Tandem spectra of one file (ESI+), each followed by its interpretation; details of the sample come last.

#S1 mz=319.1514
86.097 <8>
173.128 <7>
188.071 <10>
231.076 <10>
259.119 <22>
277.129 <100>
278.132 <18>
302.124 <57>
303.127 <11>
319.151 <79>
Tentative composition C14H19N6O3+. Estimated probability 0.77. Eluted at 1.6 min.
Fragment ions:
  86.097: C5H12N+
  188.071: C11H10NO2+ loss of C3H9N5O
  231.076: C12H11N2O3+ loss of C2H8N4
  259.119: C13H15N4O2+ loss of CH4N2O
  277.129: C13H17N4O3+ loss of CH2N2
  302.124: C14H16N5O3+ loss of NH3
  319.151: C14H19N6O3+ (precursor)

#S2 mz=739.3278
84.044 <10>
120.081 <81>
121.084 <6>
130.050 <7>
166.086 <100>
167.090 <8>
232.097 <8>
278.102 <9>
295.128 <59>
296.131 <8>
Formula candidates: C27H55N4O17S+ (score 0.87, explains 100%). If C27H55N4O17S+: fragments: 278.102 C14H16NO5+, 232.097 C13H14NO3+, 166.086 C9H12NO2+, 130.050 C5H8NO3+, 120.081 C8H10N+, 84.044 C4H6NO+. Eluted at 1.5 min.

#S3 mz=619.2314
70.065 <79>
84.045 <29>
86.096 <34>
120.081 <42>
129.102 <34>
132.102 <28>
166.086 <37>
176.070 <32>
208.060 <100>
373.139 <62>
Tentative composition C26H39N2O15+. This scan alone may not settle the call. Estimated probability 0.70. Eluted at 1.6 min.
Fragment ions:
  70.065: C4H8N+
  84.045: C4H6NO+
  86.096: C5H12N+
  120.081: C8H10N+
  129.102: C6H13N2O+
  132.102: C6H14NO2+
  166.086: C9H12NO2+
  176.070: C10H10NO2+
  208.060: C10H10NO4+
  373.139: C16H23NO9+•

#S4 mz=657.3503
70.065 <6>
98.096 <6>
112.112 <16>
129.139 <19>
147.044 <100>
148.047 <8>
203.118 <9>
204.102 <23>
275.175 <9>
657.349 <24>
Tentative composition C34H49N4O9+. Estimated probability 0.74. Eluted at 1.6 min.
Fragment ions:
  70.065: C4H8N+
  98.096: C6H12N+
  112.112: C7H14N+
  129.139: C7H17N2+
  147.044: C9H7O2+
  203.118: C12H15N2O+
  204.102: C12H14NO2+
  275.175: C16H23N2O2+
  657.349: C34H49N4O9+ (precursor)
Ranked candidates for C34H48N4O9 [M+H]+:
  O=C1CC(c2ccc(O)cc2)NCCCNCCCCN(C(=O)C=Cc2ccc(OC3OC(CO)C(O)C(O)C3O)cc2)CCCN1 (in silico) (11%)
  O=C1CC(c2ccc(OC3OC(CO)C(O)C(O)C3O)cc2)NCCCNCCCCN(C(=O)C=Cc2ccc(O)cc2)CCCN1 (in silico) (3%)
  not listed (86%)

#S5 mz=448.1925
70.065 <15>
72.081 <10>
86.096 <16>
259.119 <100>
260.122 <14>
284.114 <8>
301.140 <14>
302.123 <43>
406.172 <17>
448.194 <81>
Tentative composition C19H26N7O6+. Class: Carboxylic acids and derivatives. Estimated probability 0.60. Eluted at 1.6 min.
Fragment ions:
  70.065: C4H8N+
  72.081: C4H10N+
  86.096: C5H12N+
  302.123: C14H16N5O3+ loss of C5H10N2O3
  406.172: C18H24N5O6+ loss of CH2N2
  448.194: C19H26N7O6+ (precursor)
Ranked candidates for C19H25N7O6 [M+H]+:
  NC1=NC2NCC(CNc3ccc(C(=O)NC(CCC(=O)O)C(=O)O)cc3)NC2C(=O)N1 (33%)
  not listed (67%)

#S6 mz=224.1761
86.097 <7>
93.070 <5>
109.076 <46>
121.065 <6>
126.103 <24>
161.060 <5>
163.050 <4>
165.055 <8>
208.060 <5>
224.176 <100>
Tentative composition C12H22N3O+. The call may need more than this one scan. Estimated probability 0.79. Eluted at 1.7 min.
Fragment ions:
  86.097: C5H12N+ loss of C7H10N2O
  93.070: C7H9+ loss of C5H13N3O
  109.076: C6H9N2+ loss of C6H13NO
  121.065: C8H9O+ loss of C4H13N3
  126.103: C6H12N3+ loss of C6H10O
  224.176: C12H22N3O+ (precursor)

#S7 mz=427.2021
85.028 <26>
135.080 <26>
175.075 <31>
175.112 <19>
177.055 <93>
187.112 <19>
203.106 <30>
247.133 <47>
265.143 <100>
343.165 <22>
Fragments with one fitting formula: 85.028 C4H5O2+. Eluted at 1.5 min.

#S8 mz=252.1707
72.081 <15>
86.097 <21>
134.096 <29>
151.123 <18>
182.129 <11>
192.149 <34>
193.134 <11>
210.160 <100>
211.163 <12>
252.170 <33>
C13H22N3O2+; most likely C13H21N3O2 as [M+H]+. No structure assigned. This scan alone may not settle the call. Estimated probability 0.72. Eluted at 1.6 min.
Fragment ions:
  72.081: C4H10N+ loss of C9H12N2O2
  86.097: C5H12N+ loss of C8H10N2O2
  134.096: C9H12N+ loss of C4H10N2O2
  151.123: C9H15N2+ loss of C4H7NO2
  182.129: C9H16N3O+ loss of C4H6O
  192.149: C11H18N3+ loss of C2H4O2
  193.134: C11H17N2O+ loss of C2H5NO
  210.160: C11H20N3O+ loss of C2H2O
  252.170: C13H22N3O2+ (precursor)

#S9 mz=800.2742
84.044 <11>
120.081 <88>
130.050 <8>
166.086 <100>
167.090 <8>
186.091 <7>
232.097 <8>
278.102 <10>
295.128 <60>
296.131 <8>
Fragments with one fitting formula: 130.050 C5H8NO3+, 120.081 C8H10N+, 84.044 C4H6NO+. Eluted at 1.5 min.

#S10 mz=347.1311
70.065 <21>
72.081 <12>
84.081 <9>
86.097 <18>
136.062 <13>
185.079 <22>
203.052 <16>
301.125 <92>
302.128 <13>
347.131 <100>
Precursor loses CH2O2 to 301.125, C6H10O5 to 185.079. Fragments with one fitting formula: 86.097 C5H12N+, 84.081 C5H10N+, 72.081 C4H10N+, 70.065 C4H8N+. Eluted at 1.6 min.

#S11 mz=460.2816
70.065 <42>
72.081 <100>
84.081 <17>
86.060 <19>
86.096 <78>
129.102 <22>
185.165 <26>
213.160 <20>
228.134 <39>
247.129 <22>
Tentative composition C21H44NNaO6P+. The call may need more than this one scan. Estimated probability 0.58. Eluted at 1.7 min.
Fragment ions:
  70.065: C4H8N+
  72.081: C4H10N+
  84.081: C5H10N+
  86.060: C4H8NO+
  86.096: C5H12N+

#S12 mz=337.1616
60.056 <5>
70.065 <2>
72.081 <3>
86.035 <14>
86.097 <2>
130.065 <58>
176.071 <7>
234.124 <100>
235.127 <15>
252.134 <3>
Tentative composition C14H21N6O4+. This ion alone may not settle the call. Estimated probability 0.67. Eluted at 1.6 min.
Fragment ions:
  130.065: C9H8N+
  176.071: C10H10NO2+ loss of C4H11N5O2
  234.124: C12H16N3O2+ loss of C2H5N3O2

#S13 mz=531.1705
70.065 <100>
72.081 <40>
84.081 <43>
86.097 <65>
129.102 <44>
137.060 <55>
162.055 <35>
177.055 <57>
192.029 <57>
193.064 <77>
Fragments with one fitting formula: 86.097 C5H12N+, 84.081 C5H10N+, 72.081 C4H10N+, 70.065 C4H8N+. Eluted at 1.6 min.

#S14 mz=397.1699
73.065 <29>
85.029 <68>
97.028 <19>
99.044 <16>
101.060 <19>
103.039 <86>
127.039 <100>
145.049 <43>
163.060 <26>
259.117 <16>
Precursor loses C12H20O10 to 73.065. Fragments with one fitting formula: 103.039 C4H7O3+, 85.029 C4H5O2+, 73.065 C4H9O+. Eluted at 1.7 min.

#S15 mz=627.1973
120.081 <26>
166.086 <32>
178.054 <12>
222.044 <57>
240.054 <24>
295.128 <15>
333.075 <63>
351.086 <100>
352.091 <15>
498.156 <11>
Precursor loses C5H7NO3 to 498.156. Fragments with one fitting formula: 120.081 C8H10N+. Eluted at 1.5 min.

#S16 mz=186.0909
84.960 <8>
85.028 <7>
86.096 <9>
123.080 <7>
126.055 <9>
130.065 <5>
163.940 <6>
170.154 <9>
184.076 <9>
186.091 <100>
Fragments with one fitting formula: 130.065 C9H8N+. Eluted at 1.5 min.

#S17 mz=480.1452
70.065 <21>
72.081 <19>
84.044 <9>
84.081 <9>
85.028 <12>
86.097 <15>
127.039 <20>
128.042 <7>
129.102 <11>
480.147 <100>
Fragments with one fitting formula: 86.097 C5H12N+, 85.028 C4H5O2+, 84.081 C5H10N+, 84.044 C4H6NO+, 72.081 C4H10N+, 70.065 C4H8N+. Eluted at 1.7 min.

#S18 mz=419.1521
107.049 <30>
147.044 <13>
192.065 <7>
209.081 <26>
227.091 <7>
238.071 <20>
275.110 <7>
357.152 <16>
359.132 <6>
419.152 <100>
Formula candidates: C20H21F2N4O4+ (score 0.77, explains 100%). The first would be C20H20F2N4O4 as [M+H]+. If C20H21F2N4O4+: peaks explained: 359.132 C18H17F2N4O2+, 357.152 C19H19F2N4O+, 209.081 C11H13O4+, 192.065 C10H10NO3+, 147.044 C9H7O2+, 107.049 C7H7O+. Precursor loses C2H4O2 to 359.132. Eluted at 1.5 min.

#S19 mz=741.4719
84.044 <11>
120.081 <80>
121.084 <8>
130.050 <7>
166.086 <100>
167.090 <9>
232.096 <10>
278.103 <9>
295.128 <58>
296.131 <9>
Fragments with one fitting formula: 130.050 C5H8NO3+, 120.081 C8H10N+, 84.044 C4H6NO+. Eluted at 1.4 min.

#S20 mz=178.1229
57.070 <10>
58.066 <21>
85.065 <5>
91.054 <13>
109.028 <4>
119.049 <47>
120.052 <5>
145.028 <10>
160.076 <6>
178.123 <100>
C11H16NO+; most likely C11H15NO as [M+H]+. No structure assigned. Estimated probability 0.89. Eluted at 1.7 min.
Fragment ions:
  57.070: C4H9+ loss of C7H7NO
  58.066: C3H8N+ loss of C8H8O
  85.065: C5H9O+ loss of C6H7N
  91.054: C7H7+ loss of C4H9NO
  119.049: C8H7O+ loss of C3H9N
  178.123: C11H16NO+ (precursor)

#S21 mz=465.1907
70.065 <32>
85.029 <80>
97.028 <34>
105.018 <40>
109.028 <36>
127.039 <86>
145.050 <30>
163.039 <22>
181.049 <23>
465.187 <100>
Formula candidates: C21H30N4O6P+ (score 0.15, explains 100%). Fragments with one fitting formula: 105.018 C3H5O4+, 85.029 C4H5O2+, 70.065 C4H8N+. Eluted at 1.7 min.

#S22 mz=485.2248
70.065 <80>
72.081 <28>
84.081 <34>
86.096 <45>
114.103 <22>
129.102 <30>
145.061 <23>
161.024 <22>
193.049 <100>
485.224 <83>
Fragments with one fitting formula: 145.061 C5H9N2O3+, 86.096 C5H12N+, 84.081 C5H10N+, 72.081 C4H10N+, 70.065 C4H8N+. Eluted at 1.6 min.

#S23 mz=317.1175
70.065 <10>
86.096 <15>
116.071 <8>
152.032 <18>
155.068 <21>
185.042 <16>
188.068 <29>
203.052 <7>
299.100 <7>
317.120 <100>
Fragments with one fitting formula: 116.071 C5H10NO2+, 86.096 C5H12N+, 70.065 C4H8N+. Eluted at 1.5 min.

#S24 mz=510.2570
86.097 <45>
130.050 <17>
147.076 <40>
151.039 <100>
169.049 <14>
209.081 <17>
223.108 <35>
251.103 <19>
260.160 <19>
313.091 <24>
Tentative composition C22H40NO12+. This scan alone may not settle the call. Estimated probability 0.69. Eluted at 1.6 min.
Fragment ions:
  151.039: C8H7O3+
  169.049: C8H9O4+
  209.081: C11H13O4+

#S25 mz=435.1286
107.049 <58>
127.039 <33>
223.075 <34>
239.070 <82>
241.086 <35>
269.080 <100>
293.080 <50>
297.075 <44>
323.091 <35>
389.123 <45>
Precursor loses CH2O2 to 389.123. Eluted at 1.6 min.

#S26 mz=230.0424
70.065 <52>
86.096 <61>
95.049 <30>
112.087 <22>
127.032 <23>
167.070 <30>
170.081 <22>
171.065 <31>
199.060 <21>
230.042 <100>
Fragments with one fitting formula: 70.065 C4H8N+. Eluted at 1.6 min.

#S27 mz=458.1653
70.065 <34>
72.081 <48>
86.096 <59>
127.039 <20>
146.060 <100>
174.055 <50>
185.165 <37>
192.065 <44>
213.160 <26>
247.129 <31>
Tentative composition C20H28NO11+. Estimated probability 0.50. Eluted at 1.7 min.
Fragment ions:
  70.065: C4H8N+
  72.081: C4H10N+
  86.096: C5H12N+
  127.039: C6H7O3+
  146.060: C9H8NO+
  174.055: C10H8NO2+
  192.065: C10H10NO3+

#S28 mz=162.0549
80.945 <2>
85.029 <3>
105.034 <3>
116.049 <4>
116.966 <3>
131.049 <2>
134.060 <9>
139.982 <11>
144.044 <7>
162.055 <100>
C9H8NO2+; most likely C9H7NO2 as [M+H]+. No structure assigned. Estimated probability 0.80. Eluted at 1.6 min.
Fragment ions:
  85.029: C4H5O2+ loss of C5H3N
  105.034: C7H5O+ loss of C2H3NO
  116.049: C8H6N+ loss of CH2O2
  134.060: C8H8NO+ loss of CO
  144.044: C9H6NO+ loss of H2O
  162.055: C9H8NO2+ (precursor)
Ranked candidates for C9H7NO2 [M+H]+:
  2,4-Quinolinediol, Oc1cc(O)c2ccccc2n1 (13%)
  2,3-dihydroisoquinoline-1,4-dione, O=C1CNC(=O)c2ccccc21 (4%)
  quinoline-2,6-diol, Oc1ccc2nc(O)ccc2c1 (3%)
  1,2-dihydroisoquinoline-3,4-dione, O=C1NCc2ccccc2C1=O (3%)
  not listed (77%)

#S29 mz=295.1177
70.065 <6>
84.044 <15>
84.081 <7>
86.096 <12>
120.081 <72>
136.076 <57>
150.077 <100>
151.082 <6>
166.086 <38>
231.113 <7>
Fragments with one fitting formula: 120.081 C8H10N+, 86.096 C5H12N+, 84.081 C5H10N+, 84.044 C4H6NO+, 70.065 C4H8N+. Eluted at 1.6 min.

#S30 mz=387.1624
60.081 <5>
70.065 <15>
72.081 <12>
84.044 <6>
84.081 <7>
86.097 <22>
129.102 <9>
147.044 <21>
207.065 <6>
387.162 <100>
Fragments with one fitting formula: 86.097 C5H12N+, 84.081 C5H10N+, 84.044 C4H6NO+, 72.081 C4H10N+, 70.065 C4H8N+, 60.081 C3H10N+. Eluted at 1.7 min.

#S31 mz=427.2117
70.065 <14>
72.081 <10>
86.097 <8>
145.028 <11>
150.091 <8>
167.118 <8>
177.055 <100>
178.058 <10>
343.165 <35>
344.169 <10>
Fragments with one fitting formula: 86.097 C5H12N+, 72.081 C4H10N+, 70.065 C4H8N+. Eluted at 1.6 min.

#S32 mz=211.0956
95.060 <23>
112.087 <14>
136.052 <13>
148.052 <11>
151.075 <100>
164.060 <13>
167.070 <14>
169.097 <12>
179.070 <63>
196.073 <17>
Tentative composition C11H15O4+. Estimated probability 0.89. Eluted at 1.6 min.
Fragment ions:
  136.052: C8H8O2+•
  148.052: C9H8O2+•
  151.075: C9H11O2+ loss of C2H4O2
  167.070: C9H11O3+ loss of C2H4O
  179.070: C10H11O3+ loss of CH4O
  196.073: C10H12O4+•

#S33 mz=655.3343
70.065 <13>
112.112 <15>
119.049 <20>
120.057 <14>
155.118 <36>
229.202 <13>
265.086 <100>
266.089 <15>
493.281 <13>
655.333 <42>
C34H47N4O9+; most likely C34H46N4O9 as [M+H]+. No structure assigned. This scan alone may not settle the call. Estimated probability 0.81. Eluted at 1.7 min.
Fragment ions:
  70.065: C4H8N+
  112.112: C7H14N+
  119.049: C8H7O+
  120.057: C8H8O+•
  155.118: C8H15N2O+
  229.202: C11H25N4O+
  265.086: C17H13O3+
  493.281: C28H37N4O4+ loss of C6H10O5
  655.333: C34H47N4O9+ (precursor)

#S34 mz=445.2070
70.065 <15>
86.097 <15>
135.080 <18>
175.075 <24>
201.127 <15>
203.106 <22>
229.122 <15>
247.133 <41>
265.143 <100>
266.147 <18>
Formula candidates: C22H29N4O6+ (score 0.10, explains 100%). Precursor loses C6H12O6 to 265.143. Fragments with one fitting formula: 86.097 C5H12N+, 70.065 C4H8N+. Eluted at 1.5 min.

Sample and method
Source: Mus musculus
MS platform: Q Exactive
Preparation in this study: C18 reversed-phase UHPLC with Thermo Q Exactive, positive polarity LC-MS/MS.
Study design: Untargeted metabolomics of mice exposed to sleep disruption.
Strain: C57BL/6N
Treatment: sleep disruption (group not specified)
Method: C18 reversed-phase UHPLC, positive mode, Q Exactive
Study: ONR MouseStudy
